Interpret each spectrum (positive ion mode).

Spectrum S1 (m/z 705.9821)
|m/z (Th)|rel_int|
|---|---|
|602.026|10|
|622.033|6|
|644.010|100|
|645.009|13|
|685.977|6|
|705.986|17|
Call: Formula: undetermined. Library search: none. Retention time: 95 s.

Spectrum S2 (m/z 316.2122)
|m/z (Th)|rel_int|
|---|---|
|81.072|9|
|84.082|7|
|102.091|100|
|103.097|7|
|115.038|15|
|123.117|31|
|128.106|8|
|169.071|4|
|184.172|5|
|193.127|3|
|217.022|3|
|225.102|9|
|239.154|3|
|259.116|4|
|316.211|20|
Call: Likely formula C16H29NO5 ([M+H]+, ion C16H30NO5+). A better scan would help confirm this. Confidence 0.74. Retention time: 137 s.
Structure candidates for C16H29NO5 [M+H]+, most likely first: COC(=O)CCC(=O)OCCN1C(C)(C)CC(O)CC1(C)C (0.17) | none of these (0.83)

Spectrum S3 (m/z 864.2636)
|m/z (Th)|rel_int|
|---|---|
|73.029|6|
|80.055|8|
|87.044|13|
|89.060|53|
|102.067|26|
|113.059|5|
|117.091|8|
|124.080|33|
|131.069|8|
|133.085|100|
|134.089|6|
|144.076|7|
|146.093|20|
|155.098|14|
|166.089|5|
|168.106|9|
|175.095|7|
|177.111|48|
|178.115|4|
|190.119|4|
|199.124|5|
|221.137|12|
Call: Low-mass fragments fit 144.076 C5H10N3O2+, 89.060 C4H9O2+, 87.044 C4H7O2+, 73.029 C3H5O2+. Formula: undetermined. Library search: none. Retention time: 194 s.

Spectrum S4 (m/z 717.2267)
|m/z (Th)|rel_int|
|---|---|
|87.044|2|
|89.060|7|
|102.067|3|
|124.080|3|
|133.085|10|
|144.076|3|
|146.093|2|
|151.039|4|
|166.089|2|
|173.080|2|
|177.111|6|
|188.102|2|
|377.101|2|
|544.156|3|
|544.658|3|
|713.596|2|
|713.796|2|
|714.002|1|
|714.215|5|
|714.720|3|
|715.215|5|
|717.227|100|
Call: Low-mass fragments fit 89.060 C4H9O2+, 87.044 C4H7O2+. Formula: undetermined. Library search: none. Retention time: 208 s.

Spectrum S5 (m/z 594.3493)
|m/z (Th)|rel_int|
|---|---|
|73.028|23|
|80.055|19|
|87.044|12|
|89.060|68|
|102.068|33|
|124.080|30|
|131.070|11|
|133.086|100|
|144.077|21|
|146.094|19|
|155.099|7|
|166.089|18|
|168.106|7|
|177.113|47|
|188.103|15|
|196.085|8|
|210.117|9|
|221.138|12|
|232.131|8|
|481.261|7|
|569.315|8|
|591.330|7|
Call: Low-mass fragments fit 144.077 C5H10N3O2+, 133.086 C6H13O3+, 89.060 C4H9O2+, 87.044 C4H7O2+, 73.028 C3H5O2+. Formula: undetermined. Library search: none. Retention time: 212 s.

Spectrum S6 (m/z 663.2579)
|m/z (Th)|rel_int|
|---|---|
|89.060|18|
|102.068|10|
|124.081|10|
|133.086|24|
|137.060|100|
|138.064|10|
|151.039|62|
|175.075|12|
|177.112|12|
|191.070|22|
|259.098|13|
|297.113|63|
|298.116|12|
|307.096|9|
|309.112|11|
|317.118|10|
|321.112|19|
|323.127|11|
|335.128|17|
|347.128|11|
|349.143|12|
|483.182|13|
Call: Main product ions: 297.113 C18H17O4+, 137.060 C8H9O2+. Ion formula probably C40H39O9+. Confidence 0.59. Retention time: 215 s.

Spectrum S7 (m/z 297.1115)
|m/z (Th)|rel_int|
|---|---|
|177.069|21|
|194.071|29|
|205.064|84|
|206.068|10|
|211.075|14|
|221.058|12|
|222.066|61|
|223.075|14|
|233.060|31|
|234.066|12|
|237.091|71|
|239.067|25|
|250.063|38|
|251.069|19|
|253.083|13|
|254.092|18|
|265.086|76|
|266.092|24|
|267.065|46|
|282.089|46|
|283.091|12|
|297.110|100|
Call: Mass differences fit CH4O to 265.086, C2H6O to 251.069, C2H4O2 to 237.091. Ranked ion formulas (unconfirmed): C10H21N2O6S+ 0.37. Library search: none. Retention time: 218 s.

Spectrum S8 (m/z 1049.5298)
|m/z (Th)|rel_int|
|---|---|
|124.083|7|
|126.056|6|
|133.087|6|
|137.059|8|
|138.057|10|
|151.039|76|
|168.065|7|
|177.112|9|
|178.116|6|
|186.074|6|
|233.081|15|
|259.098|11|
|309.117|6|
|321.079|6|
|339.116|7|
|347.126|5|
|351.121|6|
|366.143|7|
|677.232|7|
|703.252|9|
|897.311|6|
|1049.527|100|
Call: Likely formula C52H82O20 ([M+Na]+, ion C52H82NaO20+). Another ion of the same compound would help confirm this. Confidence 0.89. Retention time: 224 s.

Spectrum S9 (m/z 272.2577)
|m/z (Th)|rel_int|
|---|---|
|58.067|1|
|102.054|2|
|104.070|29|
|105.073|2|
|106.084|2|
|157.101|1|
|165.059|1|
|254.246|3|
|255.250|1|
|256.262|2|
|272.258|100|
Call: Mass differences fit H2O to 254.246. Assigned ions: 104.070 C4H10NO2+, 102.054 C4H8NO2+. Likely formula C16H33NO2 ([M+H]+, ion C16H34NO2+). Likely class: Carboxylic acids and derivatives. Confidence 0.70. Retention time: 226 s.
Structure candidates for C16H33NO2 [M+H]+, most likely first: 2-(Dodecyldimethylammonio)acetate, CCCCCCCCCCCC[N+](C)(C)CC(=O)[O-] (0.41) | none of these (0.59)

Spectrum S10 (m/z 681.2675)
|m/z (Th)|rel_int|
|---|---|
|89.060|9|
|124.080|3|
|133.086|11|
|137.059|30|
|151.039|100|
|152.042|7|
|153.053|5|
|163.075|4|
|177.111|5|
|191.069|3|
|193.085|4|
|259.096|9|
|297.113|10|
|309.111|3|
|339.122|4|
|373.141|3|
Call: Fragments: 297.113 C18H17O4+, 259.096 C15H15O4+, 151.039 C8H7O3+, 137.059 C8H9O2+. [M+H]+ of C40H40O10; best candidate, uncertain: Ramonanin B, (rel)-, C=C1C(c2ccc(O)c(OC)c2)OC(c2ccc(O)c(OC)c2)C12CCC1=C(C2)C(c2ccc(O)c(OC)c2)OC1c1ccc(O)c(OC)c1. Confidence 0.55. Retention time: 227 s.
Structure candidates for C40H40O10 [M+H]+, most likely first: Ramonanin B, (rel)-, C=C1C(c2ccc(O)c(OC)c2)OC(c2ccc(O)c(OC)c2)C12CCC1=C(C2)C(c2ccc(O)c(OC)c2)OC1c1ccc(O)c(OC)c1 (0.55) | none of these (0.45)

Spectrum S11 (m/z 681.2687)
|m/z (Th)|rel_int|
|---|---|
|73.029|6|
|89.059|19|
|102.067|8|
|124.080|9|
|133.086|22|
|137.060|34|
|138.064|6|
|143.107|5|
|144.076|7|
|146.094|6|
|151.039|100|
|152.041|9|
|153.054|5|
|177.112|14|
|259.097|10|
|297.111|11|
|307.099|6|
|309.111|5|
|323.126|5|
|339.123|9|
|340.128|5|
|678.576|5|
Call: [M+H]+ of C40H40O10; best candidate, uncertain: Ramonanin B, (rel)-, C=C1C(c2ccc(O)c(OC)c2)OC(c2ccc(O)c(OC)c2)C12CCC1=C(C2)C(c2ccc(O)c(OC)c2)OC1c1ccc(O)c(OC)c1. Confidence 0.55. Retention time: 229 s.
Structure candidates for C40H40O10 [M+H]+, most likely first: Ramonanin B, (rel)-, C=C1C(c2ccc(O)c(OC)c2)OC(c2ccc(O)c(OC)c2)C12CCC1=C(C2)C(c2ccc(O)c(OC)c2)OC1c1ccc(O)c(OC)c1 (0.55) | none of these (0.45)

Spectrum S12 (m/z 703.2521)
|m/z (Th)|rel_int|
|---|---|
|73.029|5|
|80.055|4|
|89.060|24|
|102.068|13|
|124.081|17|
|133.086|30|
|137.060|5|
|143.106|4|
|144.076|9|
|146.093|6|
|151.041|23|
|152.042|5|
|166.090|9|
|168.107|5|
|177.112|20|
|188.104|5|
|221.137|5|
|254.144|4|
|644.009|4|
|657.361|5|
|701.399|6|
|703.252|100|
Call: Ion formula probably C40H40NaO10+. A better scan would help confirm this. Confidence 0.69. Retention time: 229 s.
Structure candidates for C40H40O10 [M+Na]+, most likely first: Ramonanin B, (rel)-, C=C1C(c2ccc(O)c(OC)c2)OC(c2ccc(O)c(OC)c2)C12CCC1=C(C2)C(c2ccc(O)c(OC)c2)OC1c1ccc(O)c(OC)c1 (0.27) | C=C1C(c2ccc(O)c(OC)c2)OC(c2ccc(O)c(OC)c2)C12CCC1=C(C2)C(c2ccc(O)c(CO)c2)OC1c1ccc(O)c(CO)c1 (0.03) | none of these (0.70)

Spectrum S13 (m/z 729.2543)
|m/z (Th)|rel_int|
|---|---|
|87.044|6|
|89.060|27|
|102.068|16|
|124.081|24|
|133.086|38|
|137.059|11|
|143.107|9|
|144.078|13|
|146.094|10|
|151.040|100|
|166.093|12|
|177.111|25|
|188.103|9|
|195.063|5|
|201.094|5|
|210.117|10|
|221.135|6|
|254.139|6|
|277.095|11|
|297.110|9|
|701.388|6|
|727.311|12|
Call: Likely formula C40H40O13 ([M+H]+, ion C40H41O13+). A better scan would help confirm this. Confidence 0.81. Retention time: 230 s.

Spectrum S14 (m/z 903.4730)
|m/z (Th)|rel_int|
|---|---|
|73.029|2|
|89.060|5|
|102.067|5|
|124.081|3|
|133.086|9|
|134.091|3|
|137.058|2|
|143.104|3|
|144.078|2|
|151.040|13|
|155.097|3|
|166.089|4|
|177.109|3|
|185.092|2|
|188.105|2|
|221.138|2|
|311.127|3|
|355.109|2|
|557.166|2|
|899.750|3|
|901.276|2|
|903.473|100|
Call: Low-mass fragments fit 133.086 C6H13O3+, 89.060 C4H9O2+, 73.029 C3H5O2+. Formula: undetermined. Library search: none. Retention time: 230 s.

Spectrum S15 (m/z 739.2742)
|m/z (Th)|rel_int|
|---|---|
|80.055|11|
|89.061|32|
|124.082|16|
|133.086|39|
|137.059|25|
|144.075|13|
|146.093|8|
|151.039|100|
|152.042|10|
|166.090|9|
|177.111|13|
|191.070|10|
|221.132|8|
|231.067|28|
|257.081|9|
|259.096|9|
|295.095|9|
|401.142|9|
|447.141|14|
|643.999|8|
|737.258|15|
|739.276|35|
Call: Low-mass fragments fit 146.093 C5H12N3O2+, 133.086 C6H13O3+. Formula: undetermined. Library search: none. Retention time: 236 s.

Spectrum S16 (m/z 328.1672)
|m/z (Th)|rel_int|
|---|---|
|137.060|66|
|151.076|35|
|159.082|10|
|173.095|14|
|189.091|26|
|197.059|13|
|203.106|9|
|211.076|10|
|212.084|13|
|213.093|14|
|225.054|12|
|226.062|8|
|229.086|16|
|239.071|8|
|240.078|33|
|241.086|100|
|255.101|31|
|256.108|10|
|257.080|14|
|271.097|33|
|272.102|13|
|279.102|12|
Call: Likely calcium adduct ion: CaC14H28N2O4+. Confidence 0.60. Retention time: 252 s.

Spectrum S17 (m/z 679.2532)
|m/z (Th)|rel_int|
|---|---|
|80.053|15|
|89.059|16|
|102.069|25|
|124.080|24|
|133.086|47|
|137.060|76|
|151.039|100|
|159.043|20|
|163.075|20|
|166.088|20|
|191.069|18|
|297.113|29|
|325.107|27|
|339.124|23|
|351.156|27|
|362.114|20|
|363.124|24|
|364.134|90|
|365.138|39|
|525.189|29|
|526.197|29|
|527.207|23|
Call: Low-mass fragments fit 137.060 C8H9O2+, 133.086 C6H13O3+. Formula: undetermined. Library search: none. Retention time: 253 s.

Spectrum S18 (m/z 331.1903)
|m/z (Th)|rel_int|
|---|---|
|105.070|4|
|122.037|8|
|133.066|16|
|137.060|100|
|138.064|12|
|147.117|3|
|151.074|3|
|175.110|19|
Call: Tentatively dihydroguaiaretic acid, COc1cc(CC(C)C(C)Cc2ccc(O)c(OC)c2)ccc1O or a related isomer (C20H26O4, [M+H]+). Another ion of the same compound would help confirm this. Confidence 0.51. Retention time: 262 s.

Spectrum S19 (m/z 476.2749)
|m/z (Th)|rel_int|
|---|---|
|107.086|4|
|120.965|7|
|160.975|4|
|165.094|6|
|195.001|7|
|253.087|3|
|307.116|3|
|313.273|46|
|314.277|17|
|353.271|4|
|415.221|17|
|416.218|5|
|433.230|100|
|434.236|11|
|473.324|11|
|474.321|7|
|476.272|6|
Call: Composition C21H44NNaO7P+; not identified further. A better scan would help confirm this. Retention time: 288 s.

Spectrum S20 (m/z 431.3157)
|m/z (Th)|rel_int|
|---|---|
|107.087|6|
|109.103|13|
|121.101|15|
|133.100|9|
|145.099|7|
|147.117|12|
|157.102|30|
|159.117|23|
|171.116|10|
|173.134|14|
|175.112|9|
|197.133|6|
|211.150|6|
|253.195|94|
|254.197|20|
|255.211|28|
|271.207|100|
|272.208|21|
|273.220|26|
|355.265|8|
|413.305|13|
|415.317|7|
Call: Mass differences fit H2O to 413.305. Likely formula C27H42O4 ([M+H]+, ion C27H43O4+). Likely class: Steroids and steroid derivatives. Confidence 0.96. Retention time: 302 s.

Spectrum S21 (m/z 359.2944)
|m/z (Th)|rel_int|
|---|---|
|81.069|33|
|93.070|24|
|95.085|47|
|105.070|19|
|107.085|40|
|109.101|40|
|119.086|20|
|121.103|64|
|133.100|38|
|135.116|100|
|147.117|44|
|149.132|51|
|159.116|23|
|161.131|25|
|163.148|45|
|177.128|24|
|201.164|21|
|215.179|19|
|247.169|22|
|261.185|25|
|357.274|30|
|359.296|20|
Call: [M+H-H2O]+ of C24H40O3; best candidate, uncertain: Lithocholic acid, CC(CCC(=O)O)C1CCC2C3CCC4CC(O)CCC4(C)C3CCC12C. Likely class: Steroids and steroid derivatives. Confidence 0.58. Retention time: 319 s.
Structure candidates for C24H40O3 [M+H-H2O]+, most likely first: Lithocholic acid, CC(CCC(=O)O)C1CCC2C3CCC4CC(O)CCC4(C)C3CCC12C (0.58) | CC(CCC(=O)O)C1CCC2C3CCC4CCCC(O)C4(C)C3CCC12C (0.04) | 7alpha-Hydroxy-5beta-cholan-24-oic Acid, CC(CCC(=O)O)C1CCC2C3C(O)CC4CCCCC4(C)C3CCC12C (0.03) | none of these (0.35)

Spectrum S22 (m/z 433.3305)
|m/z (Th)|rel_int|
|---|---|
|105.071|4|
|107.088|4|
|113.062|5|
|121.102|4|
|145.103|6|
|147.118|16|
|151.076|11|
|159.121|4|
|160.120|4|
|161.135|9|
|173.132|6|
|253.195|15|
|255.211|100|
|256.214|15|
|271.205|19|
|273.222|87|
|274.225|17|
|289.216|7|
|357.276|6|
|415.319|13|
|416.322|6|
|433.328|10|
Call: Mass differences fit H2O to 415.319. Likely formula C27H44O4 ([M+H]+, ion C27H45O4+). A better scan would help confirm this. Confidence 0.90. Retention time: 322 s.
Structure candidates for C27H44O4 [M+H]+, most likely first: Gitogenin, CC1CCC2(OC1)OC1CC3C4CCC5CC(O)C(O)CC5(C)C4CCC3(C)C1C2C (0.35) | Rockogenin, CC1CCC2(OC1)OC1CC3C4CCC5CC(O)CCC5(C)C4CC(O)C3(C)C1C2C (0.06) | Chlorogenin, CC1CCC2(OC1)OC1CC3C4CC(O)C5CC(O)CCC5(C)C4CCC3(C)C1C2C (0.05) | 5beta-spirostan-1beta,3alpha-diol, CC1CCC2(OC1)OC1CC3C4CCC5CC(O)CC(O)C5(C)C4CCC3(C)C1C2C (0.04) | none of these (0.50)
